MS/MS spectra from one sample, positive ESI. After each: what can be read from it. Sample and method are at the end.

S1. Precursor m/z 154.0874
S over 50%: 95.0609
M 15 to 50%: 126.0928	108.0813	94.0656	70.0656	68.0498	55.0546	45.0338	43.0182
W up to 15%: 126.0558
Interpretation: Composition C8H12NO2+; not identified further. Estimated probability 0.92. Energy setting: 80.
Assigned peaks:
43.0182 = C2H3O+
45.0338 = C2H5O+
55.0546 = C4H7+ loss of C4H5NO2
68.0498 = C4H6N+ loss of C4H6O2
70.0656 = C4H8N+ loss of C4H4O2
94.0656 = C6H8N+ loss of C2H4O2
108.0813 = C7H10N+ loss of CH2O2
126.0558 = C6H8NO2+ loss of C2H4
126.0928 = C7H12NO+ loss of CO

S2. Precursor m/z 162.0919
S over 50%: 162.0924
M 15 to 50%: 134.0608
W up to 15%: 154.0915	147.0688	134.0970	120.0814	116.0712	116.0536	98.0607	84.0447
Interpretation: C10H12NO+; most likely C10H11NO as [M+H]+. No structure assigned. Estimated probability 0.87. Energy setting: 40.
Assigned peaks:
84.0447 = C4H6NO+ loss of C6H6
98.0607 = C5H8NO+ loss of C5H4
120.0814 = C8H10N+ loss of C2H2O
134.0608 = C8H8NO+ loss of C2H4
134.0970 = C9H12N+ loss of CO
147.0688 = C9H9NO+•
162.0924 = precursor
Structure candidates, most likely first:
5% 6-methyl-2,3-dihydro-1H-quinolin-4-one, Cc1ccc2c(c1)C(=O)CCN2 as [M+H]+
4% Ethyl 2-(methylamino)benzoate, CCOC(=O)c1ccccc1NC as [M+H-H2O]+
4% Streptazone C, CC=C1C=CC2=C1C(=O)CCN2 as [M+H]+
87% something else

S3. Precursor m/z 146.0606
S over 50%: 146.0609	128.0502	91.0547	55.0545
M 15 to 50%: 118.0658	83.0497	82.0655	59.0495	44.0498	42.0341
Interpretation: Composition C9H8NO+; not identified further. Energy setting: 80.

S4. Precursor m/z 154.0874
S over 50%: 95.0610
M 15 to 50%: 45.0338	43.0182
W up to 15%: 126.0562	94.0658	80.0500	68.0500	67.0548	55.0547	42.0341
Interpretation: Composition C8H12NO2+; not identified further. Estimated probability 0.92. Energy setting: 80.
Assigned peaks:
42.0341 = C2H4N+
43.0182 = C2H3O+
45.0338 = C2H5O+
55.0547 = C4H7+ loss of C4H5NO2
67.0548 = C5H7+ loss of C3H5NO2
68.0500 = C4H6N+ loss of C4H6O2
80.0500 = C5H6N+ loss of C3H6O2
94.0658 = C6H8N+ loss of C2H4O2
126.0562 = C6H8NO2+ loss of C2H4

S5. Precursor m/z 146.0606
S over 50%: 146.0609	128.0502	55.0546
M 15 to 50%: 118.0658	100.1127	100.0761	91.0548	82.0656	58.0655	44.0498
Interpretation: Composition C9H8NO+; not identified further. Energy setting: 80.

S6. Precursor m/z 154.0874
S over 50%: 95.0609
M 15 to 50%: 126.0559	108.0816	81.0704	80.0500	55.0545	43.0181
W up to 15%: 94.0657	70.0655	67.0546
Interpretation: Composition C8H12NO2+; not identified further. Estimated probability 0.92. Energy setting: 80.
Assigned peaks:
43.0181 = C2H3O+
55.0545 = C4H7+ loss of C4H5NO2
67.0546 = C5H7+ loss of C3H5NO2
70.0655 = C4H8N+ loss of C4H4O2
80.0500 = C5H6N+ loss of C3H6O2
81.0704 = C6H9+ loss of C2H3NO2
94.0657 = C6H8N+ loss of C2H4O2
108.0816 = C7H10N+ loss of CH2O2
126.0559 = C6H8NO2+ loss of C2H4

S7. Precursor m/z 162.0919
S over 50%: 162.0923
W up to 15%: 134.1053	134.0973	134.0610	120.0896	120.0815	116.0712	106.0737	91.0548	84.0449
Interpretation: Composition C10H12NO+; not identified further. Energy setting: 40.

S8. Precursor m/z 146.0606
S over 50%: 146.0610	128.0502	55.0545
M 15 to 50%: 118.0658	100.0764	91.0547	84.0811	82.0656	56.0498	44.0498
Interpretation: Composition C9H8NO+; not identified further. Energy setting: 80.

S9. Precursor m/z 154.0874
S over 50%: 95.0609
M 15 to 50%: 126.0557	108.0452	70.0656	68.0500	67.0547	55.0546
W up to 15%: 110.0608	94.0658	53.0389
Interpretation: Composition C8H12NO2+; not identified further. Estimated probability 0.92. Energy setting: 80.
Assigned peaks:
53.0389 = C4H5+
55.0546 = C4H7+ loss of C4H5NO2
67.0547 = C5H7+ loss of C3H5NO2
68.0500 = C4H6N+ loss of C4H6O2
70.0656 = C4H8N+ loss of C4H4O2
94.0658 = C6H8N+ loss of C2H4O2
108.0452 = C6H6NO+ loss of C2H6O
110.0608 = C6H8NO+ loss of C2H4O
126.0557 = C6H8NO2+ loss of C2H4

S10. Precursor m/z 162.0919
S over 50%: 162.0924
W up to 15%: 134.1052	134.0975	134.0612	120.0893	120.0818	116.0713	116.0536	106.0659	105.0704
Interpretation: C10H12NO+; most likely C10H11NO as [M+H]+. No structure assigned. Estimated probability 0.73. Energy setting: 40.
Assigned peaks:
105.0704 = C8H9+ loss of C2H3NO
106.0659 = C7H8N+ loss of C3H4O
120.0818 = C8H10N+ loss of C2H2O
134.0612 = C8H8NO+ loss of C2H4
134.0975 = C9H12N+ loss of CO
162.0924 = precursor
Structure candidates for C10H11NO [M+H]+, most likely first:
5% 5-ethyl-1,2-dihydroindol-3-one, CCc1ccc2c(c1)C(=O)CN2
5% 1-ethyl-3H-indol-2-one, CCN1C(=O)Cc2ccccc21
3% 6-methyl-2,3-dihydro-1H-quinolin-4-one, Cc1ccc2c(c1)C(=O)CCN2
3% CCC1C=CC2=NC=CC3OC213 (in silico)
84% something else

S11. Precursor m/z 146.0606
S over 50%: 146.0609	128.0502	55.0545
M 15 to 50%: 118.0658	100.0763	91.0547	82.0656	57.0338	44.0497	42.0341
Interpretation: Composition C9H8NO+; not identified further. Energy setting: 80.

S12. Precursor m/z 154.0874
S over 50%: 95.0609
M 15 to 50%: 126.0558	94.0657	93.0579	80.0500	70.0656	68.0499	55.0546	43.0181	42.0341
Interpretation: Composition C8H12NO2+; not identified further. Estimated probability 0.92. Energy setting: 80.
Assigned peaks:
42.0341 = C2H4N+
43.0181 = C2H3O+
55.0546 = C4H7+ loss of C4H5NO2
68.0499 = C4H6N+ loss of C4H6O2
70.0656 = C4H8N+ loss of C4H4O2
80.0500 = C5H6N+ loss of C3H6O2
93.0579 = C6H7N+•
94.0657 = C6H8N+ loss of C2H4O2
126.0558 = C6H8NO2+ loss of C2H4

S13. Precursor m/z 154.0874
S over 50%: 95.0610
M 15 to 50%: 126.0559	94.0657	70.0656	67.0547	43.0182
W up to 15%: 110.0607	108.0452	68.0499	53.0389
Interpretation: Composition C8H12NO2+; not identified further. Estimated probability 0.92. Energy setting: 80.
Assigned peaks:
43.0182 = C2H3O+
53.0389 = C4H5+
67.0547 = C5H7+ loss of C3H5NO2
68.0499 = C4H6N+ loss of C4H6O2
70.0656 = C4H8N+ loss of C4H4O2
94.0657 = C6H8N+ loss of C2H4O2
108.0452 = C6H6NO+ loss of C2H6O
110.0607 = C6H8NO+ loss of C2H4O
126.0559 = C6H8NO2+ loss of C2H4

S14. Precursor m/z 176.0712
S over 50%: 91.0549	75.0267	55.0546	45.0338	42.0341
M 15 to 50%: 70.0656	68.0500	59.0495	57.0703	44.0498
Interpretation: Composition C10H10NO2+; not identified further. Estimated probability 0.99. Energy setting: 90.
Assigned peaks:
42.0341 = C2H4N+
44.0498 = C2H6N+
45.0338 = C2H5O+
55.0546 = C4H7+
68.0500 = C4H6N+
91.0549 = C7H7+ loss of C3H3NO2

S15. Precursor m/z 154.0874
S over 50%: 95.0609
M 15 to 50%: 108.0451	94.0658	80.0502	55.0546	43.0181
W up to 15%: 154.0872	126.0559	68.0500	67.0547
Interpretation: C8H12NO2+; most likely C8H11NO2 as [M+H]+. No structure assigned. Estimated probability 0.73. Energy setting: 80.
Assigned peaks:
43.0181 = C2H3O+
55.0546 = C4H7+ loss of C4H5NO2
67.0547 = C5H7+ loss of C3H5NO2
68.0500 = C4H6N+ loss of C4H6O2
80.0502 = C5H6N+ loss of C3H6O2
94.0658 = C6H8N+ loss of C2H4O2
108.0451 = C6H6NO+ loss of C2H6O
126.0559 = C6H8NO2+ loss of C2H4
154.0872 = precursor

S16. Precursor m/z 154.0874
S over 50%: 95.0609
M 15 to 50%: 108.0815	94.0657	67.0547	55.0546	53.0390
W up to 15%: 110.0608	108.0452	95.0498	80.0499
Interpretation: Composition C8H12NO2+; not identified further. Estimated probability 0.92. Energy setting: 80.
Assigned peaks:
53.0390 = C4H5+
55.0546 = C4H7+ loss of C4H5NO2
67.0547 = C5H7+ loss of C3H5NO2
80.0499 = C5H6N+ loss of C3H6O2
94.0657 = C6H8N+ loss of C2H4O2
95.0498 = C6H7O+ loss of C2H5NO
108.0452 = C6H6NO+ loss of C2H6O
108.0815 = C7H10N+ loss of CH2O2
110.0608 = C6H8NO+ loss of C2H4O

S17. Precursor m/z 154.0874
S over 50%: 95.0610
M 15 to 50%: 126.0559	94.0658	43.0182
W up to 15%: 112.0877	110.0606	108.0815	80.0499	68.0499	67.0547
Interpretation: Composition C8H12NO2+; not identified further. Estimated probability 0.92. Energy setting: 80.
Assigned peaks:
43.0182 = C2H3O+
67.0547 = C5H7+ loss of C3H5NO2
68.0499 = C4H6N+ loss of C4H6O2
80.0499 = C5H6N+ loss of C3H6O2
94.0658 = C6H8N+ loss of C2H4O2
108.0815 = C7H10N+ loss of CH2O2
110.0606 = C6H8NO+ loss of C2H4O
126.0559 = C6H8NO2+ loss of C2H4

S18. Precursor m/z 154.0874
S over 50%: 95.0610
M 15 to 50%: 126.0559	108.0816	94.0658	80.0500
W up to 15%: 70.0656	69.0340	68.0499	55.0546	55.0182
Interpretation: Composition C8H12NO2+; not identified further. Estimated probability 0.92. Energy setting: 80.
Assigned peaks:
55.0182 = C3H3O+ loss of C5H9NO
55.0546 = C4H7+ loss of C4H5NO2
68.0499 = C4H6N+ loss of C4H6O2
69.0340 = C4H5O+ loss of C4H7NO
70.0656 = C4H8N+ loss of C4H4O2
80.0500 = C5H6N+ loss of C3H6O2
94.0658 = C6H8N+ loss of C2H4O2
108.0816 = C7H10N+ loss of CH2O2
126.0559 = C6H8NO2+ loss of C2H4

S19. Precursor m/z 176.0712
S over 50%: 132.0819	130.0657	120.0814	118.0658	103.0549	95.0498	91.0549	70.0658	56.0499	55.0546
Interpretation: C10H10NO2+; most likely C10H9NO2 as [M+H]+. No structure assigned. Estimated probability 0.74. Energy setting: 90.
Assigned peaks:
55.0546 = C4H7+
56.0499 = C3H6N+
91.0549 = C7H7+ loss of C3H3NO2
95.0498 = C6H7O+ loss of C4H3NO
103.0549 = C8H7+ loss of C2H3NO2
118.0658 = C8H8N+ loss of C2H2O2
120.0814 = C8H10N+ loss of C2O2
130.0657 = C9H8N+ loss of CH2O2
132.0819 = C9H10N+ loss of CO2

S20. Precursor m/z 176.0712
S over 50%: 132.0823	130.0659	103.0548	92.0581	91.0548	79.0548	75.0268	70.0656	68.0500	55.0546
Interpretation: C10H10NO2+; most likely C10H9NO2 as [M+H]+. No structure assigned. Estimated probability 0.75. Energy setting: 90.
Assigned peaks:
55.0546 = C4H7+
68.0500 = C4H6N+
79.0548 = C6H7+ loss of C4H3NO2
91.0548 = C7H7+ loss of C3H3NO2
103.0548 = C8H7+ loss of C2H3NO2
130.0659 = C9H8N+ loss of CH2O2
132.0823 = C9H10N+ loss of CO2

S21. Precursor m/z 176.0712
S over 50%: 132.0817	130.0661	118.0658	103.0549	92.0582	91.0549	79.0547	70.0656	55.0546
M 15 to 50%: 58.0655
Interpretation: C10H10NO2+; most likely C10H9NO2 as [M+H]+. No structure assigned. Estimated probability 0.74. Energy setting: 90.
Assigned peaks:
55.0546 = C4H7+
79.0547 = C6H7+ loss of C4H3NO2
91.0549 = C7H7+ loss of C3H3NO2
103.0549 = C8H7+ loss of C2H3NO2
118.0658 = C8H8N+ loss of C2H2O2
130.0661 = C9H8N+ loss of CH2O2
132.0817 = C9H10N+ loss of CO2

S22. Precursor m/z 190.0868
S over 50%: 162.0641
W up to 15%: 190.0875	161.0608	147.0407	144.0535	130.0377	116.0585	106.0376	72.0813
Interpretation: Composition C11H12NO2+; not identified further. This scan alone may not settle the call. Much of the strong signal is not assigned to this ion. Energy setting: 60.

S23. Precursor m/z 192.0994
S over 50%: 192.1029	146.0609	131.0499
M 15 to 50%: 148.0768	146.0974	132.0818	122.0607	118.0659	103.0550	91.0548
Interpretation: Small ions: 122.0607 C7H8NO+, 118.0659 C8H8N+. Energy setting: 60.

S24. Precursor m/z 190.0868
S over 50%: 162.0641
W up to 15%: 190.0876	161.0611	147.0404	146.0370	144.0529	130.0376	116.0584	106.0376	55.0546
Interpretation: Composition C11H12NO2+; not identified further. This scan alone may not settle the call. Much of the strong signal is not assigned to this ion. Energy setting: 60.

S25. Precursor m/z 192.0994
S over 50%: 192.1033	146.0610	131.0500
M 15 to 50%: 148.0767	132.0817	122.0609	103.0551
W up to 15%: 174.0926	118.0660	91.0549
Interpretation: No confident match or formula. Energy setting: 60.

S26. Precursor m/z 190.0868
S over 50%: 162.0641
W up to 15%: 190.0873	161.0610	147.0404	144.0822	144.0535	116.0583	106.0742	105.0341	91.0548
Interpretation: Composition C11H12NO2+; not identified further. This scan alone may not settle the call. Much of the strong signal is not assigned to this ion. Energy setting: 60.

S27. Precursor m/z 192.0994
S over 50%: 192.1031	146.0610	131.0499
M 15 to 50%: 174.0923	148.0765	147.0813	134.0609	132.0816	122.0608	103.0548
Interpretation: Small ions: 122.0608 C7H8NO+. Energy setting: 60.

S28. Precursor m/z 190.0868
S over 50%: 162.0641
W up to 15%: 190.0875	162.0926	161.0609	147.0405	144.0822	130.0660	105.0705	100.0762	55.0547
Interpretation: Composition C11H12NO2+; not identified further. This scan alone may not settle the call. Much of the strong signal is not assigned to this ion. Energy setting: 60.

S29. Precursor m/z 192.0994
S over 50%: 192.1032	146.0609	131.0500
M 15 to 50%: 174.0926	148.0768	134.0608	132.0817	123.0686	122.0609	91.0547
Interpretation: Small ions: 122.0609 C7H8NO+. Energy setting: 60.

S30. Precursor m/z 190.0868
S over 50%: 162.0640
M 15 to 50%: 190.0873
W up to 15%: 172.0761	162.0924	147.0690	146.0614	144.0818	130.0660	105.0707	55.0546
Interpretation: Composition C11H12NO2+; not identified further. Energy setting: 60.

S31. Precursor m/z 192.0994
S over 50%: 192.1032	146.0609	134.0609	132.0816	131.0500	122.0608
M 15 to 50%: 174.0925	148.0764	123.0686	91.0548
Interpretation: Small ions: 122.0608 C7H8NO+. Energy setting: 60.

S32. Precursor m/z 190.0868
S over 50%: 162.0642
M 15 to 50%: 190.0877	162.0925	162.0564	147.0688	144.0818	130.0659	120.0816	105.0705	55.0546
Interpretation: Composition C11H12NO2+; not identified further. Estimated probability 0.91. Energy setting: 60.
Assigned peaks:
55.0546 = C4H7+
105.0705 = C8H9+ loss of C3H3NO2
120.0816 = C8H10N+ loss of C3H2O2
130.0659 = C9H8N+ loss of C2H4O2
144.0818 = C10H10N+ loss of CH2O2
147.0688 = C9H9NO+•
162.0564 = C9H8NO2+ loss of C2H4
162.0925 = C10H12NO+ loss of CO
190.0877 = precursor

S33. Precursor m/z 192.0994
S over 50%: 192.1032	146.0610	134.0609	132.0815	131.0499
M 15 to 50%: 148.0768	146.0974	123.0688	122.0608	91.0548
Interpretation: Small ions: 122.0608 C7H8NO+. Energy setting: 60.

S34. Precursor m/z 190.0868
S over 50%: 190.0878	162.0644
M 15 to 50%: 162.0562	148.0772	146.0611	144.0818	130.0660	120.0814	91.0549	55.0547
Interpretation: Composition C11H12NO2+; not identified further. Estimated probability 0.94. Energy setting: 60.
Assigned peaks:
55.0547 = C4H7+
91.0549 = C7H7+ loss of C4H5NO2
120.0814 = C8H10N+ loss of C3H2O2
130.0660 = C9H8N+ loss of C2H4O2
144.0818 = C10H10N+ loss of CH2O2
146.0611 = C9H8NO+ loss of C2H4O
148.0772 = C9H10NO+ loss of C2H2O
162.0562 = C9H8NO2+ loss of C2H4
190.0878 = precursor
Structure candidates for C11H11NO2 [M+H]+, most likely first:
19% Louisianin A, C=CCc1c[nH]c(=O)c2c1C(=O)CC2
81% something else

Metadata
MS platform: Thermo Orbitrap Exploris 480
Sample: material: feces; clinical group: ME/CFS patient; extract: 50% methanol, C18 solid phase extraction; condition: MECFS; sample source: Fecal sample; chromatography: Reversed phase; CORTECS UPLC T3 (50 x 2.1mm, 1.6um)
Study: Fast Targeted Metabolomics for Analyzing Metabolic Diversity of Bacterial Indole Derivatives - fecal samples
